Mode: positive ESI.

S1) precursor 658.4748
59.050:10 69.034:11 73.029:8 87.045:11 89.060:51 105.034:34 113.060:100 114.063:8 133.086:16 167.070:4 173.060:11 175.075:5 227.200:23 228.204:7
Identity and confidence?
Tentative composition C32H68NO12+. RT = 19.8 min.
Candidates for C32H64O12 [M+NH4]+, with the chance of each: CCCCCCCCCCCC(=O)OCCOCCOCCOCCOCCOCCOCCOCCOCCOCCO 0.29; not listed 0.71
Annotated peaks: 59.050 C3H7O+; 69.034 C4H5O+; 73.029 C3H5O2+; 87.045 C4H7O2+; 89.060 C4H9O2+; 105.034 C7H5O+; 113.060 C6H9O2+; 167.070 C9H11O3+; 175.075 C11H11O2+; 227.200 C14H27O2+

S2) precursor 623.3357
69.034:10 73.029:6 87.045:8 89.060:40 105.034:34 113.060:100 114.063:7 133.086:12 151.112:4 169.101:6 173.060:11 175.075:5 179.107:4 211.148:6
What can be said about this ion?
Fragments with one fitting formula: 89.060 C4H9O2+, 87.045 C4H7O2+, 73.029 C3H5O2+. Formula: undetermined. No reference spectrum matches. RT = 19.8 min

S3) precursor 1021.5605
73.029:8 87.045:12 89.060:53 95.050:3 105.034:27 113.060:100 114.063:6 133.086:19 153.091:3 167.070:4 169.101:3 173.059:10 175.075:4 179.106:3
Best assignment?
Fragments with one fitting formula: 89.060 C4H9O2+, 87.045 C4H7O2+, 73.029 C3H5O2+. Formula: undetermined. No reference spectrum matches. RT = 19.8 min

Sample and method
Source: Theonella swinhoei
Mass spectrometer: Q Exactive
Strain: yellow chemotype
Data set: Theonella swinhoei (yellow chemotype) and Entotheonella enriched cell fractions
